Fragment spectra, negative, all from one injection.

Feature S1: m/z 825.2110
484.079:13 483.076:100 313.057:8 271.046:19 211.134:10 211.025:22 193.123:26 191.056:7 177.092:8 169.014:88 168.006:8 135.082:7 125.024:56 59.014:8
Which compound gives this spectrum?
Ion formula C36H41O22-; adduct and structure open. Energy setting: 27.5.
Annotated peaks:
  59.014 C2H3O2-
  125.024 C6H5O3-
  135.082 C9H11O-
  169.014 C7H5O5-
  177.092 C11H13O2-
  191.056 C7H11O6-
  193.123 C12H17O2-
  211.025 C9H7O6-
  211.134 C12H19O3-
  271.046 C11H11O8-
  313.057 C13H13O9-

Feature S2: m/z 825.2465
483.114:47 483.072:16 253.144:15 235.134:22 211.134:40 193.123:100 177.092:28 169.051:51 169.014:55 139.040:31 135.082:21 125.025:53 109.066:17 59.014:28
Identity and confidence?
Tentative composition C37H45O21-. Energy setting: 27.5.
Annotated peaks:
  59.014 C2H3O2-
  109.066 C7H9O-
  125.025 C6H5O3-
  135.082 C9H11O-
  139.040 C7H7O3-
  169.014 C7H5O5-
  169.051 C8H9O4-
  177.092 C11H13O2-
  193.123 C12H17O2-
  211.134 C12H19O3-
  235.134 C14H19O3-
  253.144 C14H21O4-
  483.114 C21H23O13-

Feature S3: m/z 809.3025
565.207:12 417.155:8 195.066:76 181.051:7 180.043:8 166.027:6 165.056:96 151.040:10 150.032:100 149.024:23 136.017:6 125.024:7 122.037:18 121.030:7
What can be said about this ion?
Tentatively COc1cc(C(O)C(CO)Oc2c(OC)cc(C3OCC4C(c5cc(OC)c(OC(CO)C(O)c6ccc(O)c(OC)c6)c(OC)c5)OCC34)cc2OC)ccc1O or a related isomer (C42H50O16, [M-H]-). Energy setting: 27.5.
Possible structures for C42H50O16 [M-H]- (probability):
  COc1cc(C(O)C(CO)Oc2c(OC)cc(C3OCC4C(c5cc(OC)c(OC(CO)C(O)c6ccc(O)c(OC)c6)c(OC)c5)OCC34)cc2OC)ccc1O (0.17)
  COc1cc(C(O)C(CO)Oc2ccc(C(O)C(CO)Oc3c(OC)cc(C4OCC5C(c6cc(OC)c(O)c(OC)c6)OCC45)cc3OC)cc2OC)ccc1O (0.08)
  COc1cc(C(O)C(CO)Oc2c(OC)cc(C3OCC4C(c5cc(OC)c(OC(CO)C(O)c6cccc(O)c6OC)c(OC)c5)OCC34)cc2OC)ccc1O (0.03)
  not listed (0.72)
Annotated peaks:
  121.030 C7H5O2-
  122.037 C7H6O2-•
  125.024 C6H5O3-
  149.024 C8H5O3-
  150.032 C8H6O3-•
  151.040 C8H7O3-
  165.056 C9H9O3-
  181.051 C9H9O4-
  195.066 C10H11O4-
  417.155 C22H25O8-
  565.207 C31H33O10-

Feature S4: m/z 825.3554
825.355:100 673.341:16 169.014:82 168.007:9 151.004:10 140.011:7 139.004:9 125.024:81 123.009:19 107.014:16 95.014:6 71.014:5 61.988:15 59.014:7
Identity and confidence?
Low-mass fragments fit 125.024 C6H5O3-, 95.014 C5H3O2-, 71.014 C3H3O2-, 59.014 C2H3O2-. Energy setting: 27.5.

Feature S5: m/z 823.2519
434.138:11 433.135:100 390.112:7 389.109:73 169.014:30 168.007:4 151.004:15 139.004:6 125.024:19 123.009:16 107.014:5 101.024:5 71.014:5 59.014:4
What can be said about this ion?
Low-mass fragments fit 125.024 C6H5O3-, 71.014 C3H3O2-. Energy setting: 27.5.

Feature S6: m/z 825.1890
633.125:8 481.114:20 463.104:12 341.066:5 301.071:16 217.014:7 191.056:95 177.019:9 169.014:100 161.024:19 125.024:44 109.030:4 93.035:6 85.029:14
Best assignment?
Tentative composition C39H37O20-. Energy setting: 27.5.
Annotated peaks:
  85.029 C4H5O2-
  93.035 C6H5O-
  109.030 C6H5O2-
  125.024 C6H5O3-
  161.024 C9H5O3-
  169.014 C7H5O5-
  177.019 C9H5O4-
  191.056 C7H11O6-
  301.071 C16H13O6-
  463.104 C25H19O9-
  481.114 C25H21O10-
  633.125 C32H25O14-

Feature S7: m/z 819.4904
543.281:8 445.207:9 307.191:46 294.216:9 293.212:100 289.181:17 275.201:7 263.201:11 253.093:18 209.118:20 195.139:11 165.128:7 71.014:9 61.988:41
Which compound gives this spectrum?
Tentative composition C45H71O13-. Energy setting: 27.5.
Annotated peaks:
  71.014 C3H3O2-
  165.128 C11H17O-
  195.139 C12H19O2-
  209.118 C12H17O3-
  253.093 C9H17O8-
  263.201 C17H27O2-
  275.201 C18H27O2-
  289.181 C18H25O3-
  293.212 C18H29O3-
  307.191 C18H27O4-
  543.281 C27H43O11-

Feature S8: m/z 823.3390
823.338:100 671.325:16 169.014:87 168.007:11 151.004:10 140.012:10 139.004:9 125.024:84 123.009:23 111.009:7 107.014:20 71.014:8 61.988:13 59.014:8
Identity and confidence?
Tentative composition C40H55O18-. Energy setting: 27.5.
Annotated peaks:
  59.014 C2H3O2-
  71.014 C3H3O2-
  111.009 C5H3O3-
  125.024 C6H5O3-
  140.012 C6H4O4-•
  168.007 C7H4O5-•
  169.014 C7H5O5-
  823.338 C40H55O18- precursor

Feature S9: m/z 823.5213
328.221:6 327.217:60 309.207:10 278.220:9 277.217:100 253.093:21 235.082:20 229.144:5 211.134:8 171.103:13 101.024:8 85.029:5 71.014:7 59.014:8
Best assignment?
Low-mass fragments fit 171.103 C9H15O3-, 101.024 C4H5O3-, 85.029 C4H5O2-, 71.014 C3H3O2-, 59.014 C2H3O2-. Energy setting: 27.5.

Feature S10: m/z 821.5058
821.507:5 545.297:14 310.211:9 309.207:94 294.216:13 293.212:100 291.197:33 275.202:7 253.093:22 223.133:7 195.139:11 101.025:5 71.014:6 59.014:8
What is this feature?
Low-mass fragments fit 101.025 C4H5O3-, 71.014 C3H3O2-, 59.014 C2H3O2-. Energy setting: 27.5.

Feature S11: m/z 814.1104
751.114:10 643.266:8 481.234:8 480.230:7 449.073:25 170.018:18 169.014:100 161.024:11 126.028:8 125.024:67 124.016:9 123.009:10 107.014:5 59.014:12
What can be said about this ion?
Low-mass fragments fit 125.024 C6H5O3-, 59.014 C2H3O2-. Energy setting: 27.5.

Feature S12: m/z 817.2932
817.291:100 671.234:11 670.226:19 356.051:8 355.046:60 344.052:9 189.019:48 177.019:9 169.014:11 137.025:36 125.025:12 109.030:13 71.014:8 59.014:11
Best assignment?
Tentative composition C40H49O18-. Energy setting: 27.5.
Annotated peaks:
  59.014 C2H3O2-
  71.014 C3H3O2-
  109.030 C6H5O2-
  125.025 C6H5O3-
  137.025 C7H5O3-
  169.014 C7H5O5-
  177.019 C9H5O4-
  355.046 C18H11O8-
  670.226 C34H38O14-•
  671.234 C34H39O14-
  817.291 C40H49O18- precursor

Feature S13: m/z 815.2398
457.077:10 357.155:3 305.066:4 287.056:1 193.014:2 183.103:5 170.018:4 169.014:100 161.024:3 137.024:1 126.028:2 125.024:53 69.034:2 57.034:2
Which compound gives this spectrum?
Tentative composition C39H43O19-. Energy setting: 27.5.
Annotated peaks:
  125.024 C6H5O3-
  169.014 C7H5O5-
  183.103 C10H15O3-
  305.066 C15H13O7-
  457.077 C22H17O11-

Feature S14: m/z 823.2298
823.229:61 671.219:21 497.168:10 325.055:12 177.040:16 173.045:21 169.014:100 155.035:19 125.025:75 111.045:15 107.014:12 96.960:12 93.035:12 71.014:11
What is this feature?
Tentative composition C37H43O21-. Energy setting: 27.5.
Annotated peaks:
  71.014 C3H3O2-
  93.035 C6H5O-
  111.045 C6H7O2-
  125.025 C6H5O3-
  155.035 C7H7O4-
  169.014 C7H5O5-
  173.045 C7H9O5-
  177.040 C6H9O6-
  497.168 C23H29O12-
  671.219 C30H39O17-
  823.229 C37H43O21- precursor

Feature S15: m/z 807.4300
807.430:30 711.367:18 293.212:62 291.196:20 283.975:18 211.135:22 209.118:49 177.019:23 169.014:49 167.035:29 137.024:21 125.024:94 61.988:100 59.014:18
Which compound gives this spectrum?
Low-mass fragments fit 125.024 C6H5O3-, 59.014 C2H3O2-. Energy setting: 27.5.

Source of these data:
Study organism: Calliandra haematocephala
MS platform: Q Exactive
Data set: Reference metabolome of Calliandra haematocephala, several tissues, redundant spectra removed
